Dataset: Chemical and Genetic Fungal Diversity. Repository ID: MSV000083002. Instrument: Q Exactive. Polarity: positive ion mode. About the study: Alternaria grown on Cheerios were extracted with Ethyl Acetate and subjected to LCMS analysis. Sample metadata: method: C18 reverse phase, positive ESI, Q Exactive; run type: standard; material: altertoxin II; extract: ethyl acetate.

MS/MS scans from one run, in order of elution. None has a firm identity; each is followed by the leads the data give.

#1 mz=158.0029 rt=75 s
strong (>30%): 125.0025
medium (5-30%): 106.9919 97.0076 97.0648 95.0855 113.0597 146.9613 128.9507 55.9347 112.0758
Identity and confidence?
Formula: undetermined. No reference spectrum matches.

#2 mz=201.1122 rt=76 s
strong (>30%): 131.9743 95.0855 [C7H11+] 177.9798 81.0699 [C6H9+] 137.0963 [C9H13O+ (CH2O2 + H2O lost)] 159.9696 149.9849 114.0550 119.0856 [C9H11+ (CH6O4 lost)] 123.0805 [C8H11O+ (C2H6O3 lost)]
Best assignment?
Likely formula C10H16O4 ([M+H]+, ion C10H17O4+).

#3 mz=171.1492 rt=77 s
strong (>30%): 171.1492 [C9H19N2O+ (precursor)] 89.0709 [C3H9N2O+ (C6H10 lost)] 72.0444 [C3H6NO+ (C6H13N lost)]
medium (5-30%): 83.0855 [C6H11+ (C3H8N2O lost)] 148.9770 148.0185 55.0545 [C4H7+] 125.0961 [C8H13O+ (CH6N2 lost)]
weak (<5%): 69.0700 [C5H9+] 111.0440
Which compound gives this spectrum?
Likely formula C9H18N2O ([M+H]+, ion C9H19N2O+). This scan alone may not settle the call.

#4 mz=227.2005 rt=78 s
strong (>30%): 165.0884 151.0727 109.1012 [C8H13+] 95.0855 [C7H11+] 69.0700 [C5H9+] 100.1122 57.0702 [C4H9+] 81.0699 [C6H9+] 227.2005 [C14H27O2+ (precursor)]
medium (5-30%): 83.0855 [C6H11+]
Identity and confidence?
Ion formula C14H27O2+; adduct and structure open.

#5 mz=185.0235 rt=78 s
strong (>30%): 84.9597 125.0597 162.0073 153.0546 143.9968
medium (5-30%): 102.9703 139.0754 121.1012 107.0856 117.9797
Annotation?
Reads as calcium adduct ion (CaC5H9N2O3+). This scan alone may not settle the call.

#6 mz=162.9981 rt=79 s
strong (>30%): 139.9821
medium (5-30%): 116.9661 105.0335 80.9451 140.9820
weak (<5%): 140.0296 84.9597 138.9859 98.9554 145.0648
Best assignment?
Likely inorganic or metal-containing ion.

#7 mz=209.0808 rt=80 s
strong (>30%): 209.0804 [C11H13O4+ (precursor)] 185.9876 177.0546 [C10H9O3+ (CH4O lost)] 167.9769 55.0182 [C3H3O+] 191.0702 [C11H11O3+ (H2O lost)] 149.0597 [C9H9O2+ (C2H4O2 lost)] 157.9927
medium (5-30%): 121.0648 [C8H9O+ (C3H4O3 lost)] 145.0283 [C9H5O2+ (C2H8O2 lost)]
What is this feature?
Ion formula C11H13O4+; adduct and structure open.

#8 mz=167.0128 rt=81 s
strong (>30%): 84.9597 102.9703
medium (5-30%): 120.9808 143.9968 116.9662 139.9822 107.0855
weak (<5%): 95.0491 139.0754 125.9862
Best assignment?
Likely inorganic or metal-containing ion.

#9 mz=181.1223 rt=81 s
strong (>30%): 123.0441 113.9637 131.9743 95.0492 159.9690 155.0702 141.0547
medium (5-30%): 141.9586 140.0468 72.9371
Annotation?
Best ion formula, uncertain: C11H17O2+. Some main peaks are unassigned, so the spectrum may be mixed.

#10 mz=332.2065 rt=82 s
strong (>30%): 149.0598 [C9H9O2+]
medium (5-30%): 135.0029 308.9002 113.0600 [C6H9O2+] 105.0338 [C7H5O+] 109.1012 [C8H13+] 150.0632
weak (<5%): 57.0702 [C4H9+] 280.8857 95.0491
Annotation?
Likely formula C16H26O6 ([M+NH4]+, ion C16H30NO6+). This scan alone may not settle the call.

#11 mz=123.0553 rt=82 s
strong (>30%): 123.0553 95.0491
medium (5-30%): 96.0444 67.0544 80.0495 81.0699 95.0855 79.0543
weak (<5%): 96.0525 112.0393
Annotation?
Ion formula C6H7N2O+; adduct and structure open.

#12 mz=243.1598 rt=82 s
strong (>30%): 95.0854 [C7H11+] 219.9483 123.0805 [C8H11O+] 113.0597 [C6H9O2+] 81.0700 [C6H9+] 109.1012 [C8H13+] 220.9919 196.9324 151.0734 83.0852 [C6H11+]
What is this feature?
Likely formula C13H22O4 ([M+H]+, ion C13H23O4+).

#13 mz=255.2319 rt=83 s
strong (>30%): 195.1379 57.0702 [C4H9+] 83.0855 [C6H11+] 69.0700 [C5H9+] 81.0699 [C6H9+] 95.0855 [C7H11+] 71.0856 [C5H11+] 135.1168 [C10H15+] 97.1012 [C7H13+] 219.2108 [C16H27+ (2 H2O lost)]
What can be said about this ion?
Ion formula C16H31O2+; adduct and structure open.

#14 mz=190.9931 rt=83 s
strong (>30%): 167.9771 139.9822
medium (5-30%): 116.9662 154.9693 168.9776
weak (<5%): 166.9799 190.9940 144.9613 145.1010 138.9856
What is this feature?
Likely inorganic or metal-containing ion.

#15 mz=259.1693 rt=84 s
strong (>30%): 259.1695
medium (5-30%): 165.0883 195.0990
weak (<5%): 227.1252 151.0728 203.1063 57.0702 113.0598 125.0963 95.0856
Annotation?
Best ion formula, uncertain: C17H23O2+. The call may need more than this one scan.

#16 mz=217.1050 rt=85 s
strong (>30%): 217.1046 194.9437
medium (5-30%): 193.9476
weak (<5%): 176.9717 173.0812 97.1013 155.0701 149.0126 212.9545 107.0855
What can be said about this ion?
Small ions: 173.0812 C8H13O4+, 155.0701 C8H11O3+, 107.0855 C8H11+. Formula: undetermined. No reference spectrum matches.

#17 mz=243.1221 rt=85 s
strong (>30%): 95.0855 [C7H11+] 219.9485 81.0698 [C6H9+] 113.0596 [C6H9O2+] 123.0805 [C8H11O+] 109.1013 [C8H13+] 196.9316 151.0732 220.9928 57.0702 [C4H9+]
Annotation?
Likely formula C12H18O5 ([M+H]+, ion C12H19O5+).

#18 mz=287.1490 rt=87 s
strong (>30%): 113.0598 [C6H9O2+]
medium (5-30%): 69.0337 [C4H5O+]
weak (<5%): 114.0633 165.0546 242.0968 57.0702 81.0699
Annotation?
Tentatively C=C(C)C(=O)OCCOCCOCCOC(=O)C(=C)C or a related isomer (C14H22O6, [M+H]+).
Structure candidates for C14H22O6 [M+H]+, most likely first: 0.40 C=C(C)C(=O)OCCOCCOCCOC(=O)C(=C)C; 0.60 other

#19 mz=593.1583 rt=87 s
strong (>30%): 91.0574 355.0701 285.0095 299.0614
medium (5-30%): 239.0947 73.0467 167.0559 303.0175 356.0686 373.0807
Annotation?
Likely siloxane background ion.

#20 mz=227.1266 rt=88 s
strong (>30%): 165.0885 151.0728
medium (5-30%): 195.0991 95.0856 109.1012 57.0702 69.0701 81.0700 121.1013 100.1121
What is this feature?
Neutral losses: C5H8O4 to 95.0856. Small ions: 121.1013 C9H13+, 109.1012 C8H13+, 95.0856 C7H11+, 81.0700 C6H9+, 69.0701 C5H9+, 57.0702 C4H9+. Formula: undetermined. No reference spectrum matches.

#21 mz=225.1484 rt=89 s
strong (>30%): 225.1481 [C13H21O3+ (precursor)] 95.0855 [C7H11+] 207.1377 [C13H19O2+ (H2O lost)] 81.0699 [C6H9+] 57.0702 [C4H9+] 109.1012 [C8H13+] 99.0440 [C5H7O2+] 123.0440 [C7H7O2+] 207.1012 165.0549
Annotation?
Likely formula C13H20O3 ([M+H]+, ion C13H21O3+).

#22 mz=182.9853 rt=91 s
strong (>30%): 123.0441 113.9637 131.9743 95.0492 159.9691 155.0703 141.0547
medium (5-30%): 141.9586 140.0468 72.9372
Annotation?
Reads as iron adduct ion (FeC5H7N2O2+).

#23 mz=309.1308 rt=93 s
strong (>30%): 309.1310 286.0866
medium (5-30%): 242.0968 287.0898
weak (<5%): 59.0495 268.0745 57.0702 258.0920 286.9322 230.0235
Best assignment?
Best ion formula, uncertain: C14H22NaO6+. Another ion of the same compound would help confirm this.

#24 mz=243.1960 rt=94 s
strong (>30%): 95.0855 [C7H11+] 219.9487 81.0699 [C6H9+] 113.0596 [C6H9O2+] 123.0801 [C8H11O+] 196.9323 220.9922 109.1012 [C8H13+] 83.0854 [C6H11+] 151.0737
Identity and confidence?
Likely formula C14H26O3 ([M+H]+, ion C14H27O3+).

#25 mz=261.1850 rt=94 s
strong (>30%): 261.1849 [C17H25O2+ (precursor)]
medium (5-30%): 57.0702 [C4H9+] 205.1223 [C13H17O2+ (C4H8 lost)] 238.9294 256.9397
weak (<5%): 219.1740 [C15H23O+ (C2H2O lost)] 163.1116 [C11H15O+ (C6H10O lost)] 239.0383 145.1013 [C11H13+] 159.1172 [C12H15+]
What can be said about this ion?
Likely formula C17H24O2 ([M+H]+, ion C17H25O2+).

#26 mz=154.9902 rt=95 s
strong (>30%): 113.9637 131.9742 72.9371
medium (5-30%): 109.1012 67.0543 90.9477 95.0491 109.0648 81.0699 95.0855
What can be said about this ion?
Reads as iron adduct ion (FeC4H7N2O+).

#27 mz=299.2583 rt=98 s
strong (>30%): 89.0597 81.0700 [C6H9+] 133.0862 57.0702 [C4H9+] 97.1012 [C7H13+] 95.0856 [C7H11+] 83.0856 [C6H11+] 69.0700 [C5H9+] 109.1013 [C8H13+] 283.1760
Best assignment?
Likely formula C18H34O3 ([M+H]+, ion C18H35O3+).
Structure candidates for C18H34O3 [M+H]+, most likely first: 0.06 FA 18:1+1O, CCCCCCCCC1OC1CCCCCCCC(=O)O; 0.04 10-Oxooctadecanoic acid, CCCCCCCCC(=O)CCCCCCCCC(=O)O; 0.90 other

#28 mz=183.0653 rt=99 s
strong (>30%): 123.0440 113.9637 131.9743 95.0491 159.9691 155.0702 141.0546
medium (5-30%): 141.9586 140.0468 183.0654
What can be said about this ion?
Likely formula C9H10O4 ([M+H]+, ion C9H11O4+).

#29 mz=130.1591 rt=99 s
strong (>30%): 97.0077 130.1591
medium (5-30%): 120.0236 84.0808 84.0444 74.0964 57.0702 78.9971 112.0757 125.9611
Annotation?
Best ion formula, uncertain: C8H20N+. Some main peaks are unassigned, so the spectrum may be mixed.

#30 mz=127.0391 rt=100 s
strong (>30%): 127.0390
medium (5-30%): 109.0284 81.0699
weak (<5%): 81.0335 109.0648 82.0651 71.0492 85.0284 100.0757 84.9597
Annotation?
Ion formula C6H7O3+; adduct and structure open.
